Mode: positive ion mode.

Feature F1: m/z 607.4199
peakList = [(83.086, 16, "C6H11+"), (109.098, 10), (139.147, 15, "C10H19+"), (159.115, 13), (171.116, 10, "C13H15+"), (173.130, 10), (253.194, 28, "C19H25+"), (271.203, 42, "C19H27O+"), (271.238, 15), (289.213, 13, "C19H29O2+"), (391.335, 39), (409.343, 100, "C29H45O+"), (410.346, 14), (427.356, 44, "C29H47O2+")]
ID: Tentative composition C35H59O8+. Likely class: Steroids and steroid derivatives. It comes off at 9.9 min.

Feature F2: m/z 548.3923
peakList = [(109.100, 48, "C8H13+"), (189.164, 34, "C14H21+"), (217.160, 40, "C15H21O+"), (229.155, 38), (247.168, 23, "C16H23O2+"), (263.162, 88, "C16H23O3+"), (397.274, 28), (419.330, 92, "C30H43O+"), (437.342, 40, "C30H45O2+"), (453.339, 33, "C30H45O3+ (loss of C2H9NO3)"), (479.349, 40), (497.360, 100), (498.361, 23), (513.357, 81, "C32H49O5+ (loss of H2O + NH3)")]
ID: C32H54NO6+; most likely C32H50O6 as [M+NH4]+. No structure assigned. It comes off at 9.9 min.

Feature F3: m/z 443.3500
peakList = [(95.083, 16), (107.084, 12, "C8H11+"), (109.100, 18, "C8H13+"), (121.103, 15), (149.133, 15), (163.146, 43, "C12H19+"), (164.150, 30), (407.338, 26), (409.340, 13), (413.339, 27, "C28H45O2+ (loss of CH2O)"), (424.359, 12), (425.341, 62, "C29H45O2+ (loss of H2O)"), (427.316, 14, "C28H43O3+ (loss of CH4)"), (443.352, 100, "C29H47O3+ (precursor)")]
ID: Tentative composition C29H47O3+. It comes off at 10.0 min.

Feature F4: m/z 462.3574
peakList = [(119.084, 12, "C9H11+"), (135.116, 25, "C10H15+"), (165.089, 10, "C10H13O2+"), (179.105, 12, "C11H15O2+"), (293.209, 40, "C18H29O3+"), (409.306, 18, "C28H41O2+ (loss of 2 H2O + NH3)"), (409.344, 13), (425.343, 12), (427.321, 100, "C28H43O3+ (loss of H2O + NH3)"), (428.321, 19), (443.353, 16), (444.378, 27), (445.328, 89, "C28H45O4+ (loss of NH3)"), (446.338, 17)]
ID: Tentative composition C28H48NO4+. It comes off at 10.0 min.

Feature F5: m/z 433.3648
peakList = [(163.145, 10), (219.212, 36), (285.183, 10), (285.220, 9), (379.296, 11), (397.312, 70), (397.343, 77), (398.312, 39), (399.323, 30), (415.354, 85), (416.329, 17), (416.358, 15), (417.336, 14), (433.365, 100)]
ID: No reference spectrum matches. Formula: undetermined. Losses from the precursor: H2O to 415.354, 2 H2O to 397.343. It comes off at 10.1 min.

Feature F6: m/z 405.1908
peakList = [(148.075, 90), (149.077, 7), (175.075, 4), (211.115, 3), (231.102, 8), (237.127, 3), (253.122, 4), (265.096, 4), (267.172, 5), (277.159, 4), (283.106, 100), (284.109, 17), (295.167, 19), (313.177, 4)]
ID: Reads as metal adduct ion. It comes off at 10.1 min.

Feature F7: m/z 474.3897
peakList = [(109.099, 5, "C8H13+"), (181.121, 5, "C11H17O2+"), (349.234, 8), (397.343, 12, "C28H45O+ (loss of C2H7NO2)"), (421.346, 11, "C30H45O+ (loss of 2 H2O + NH3)"), (437.305, 6), (438.305, 5), (438.339, 6), (439.352, 24, "C30H47O2+ (loss of H2O + NH3)"), (440.337, 7), (455.314, 14), (456.349, 18), (457.365, 100, "C30H49O3+ (loss of NH3)"), (458.367, 21)]
ID: Tentative composition C30H52NO3+. This scan alone may not settle the call. It comes off at 10.2 min.

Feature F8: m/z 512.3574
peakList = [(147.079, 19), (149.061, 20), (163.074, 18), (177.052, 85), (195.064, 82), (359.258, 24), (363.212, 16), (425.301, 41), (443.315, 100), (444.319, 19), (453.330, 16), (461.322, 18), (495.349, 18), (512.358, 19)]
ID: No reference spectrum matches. Formula: undetermined. It comes off at 10.2 min.

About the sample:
Sample origin: Euphorbia milii
Mass spectrometer: Maxis II q-TOF
Preparation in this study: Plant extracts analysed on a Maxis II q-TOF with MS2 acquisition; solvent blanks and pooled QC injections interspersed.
Study: Various plant parts
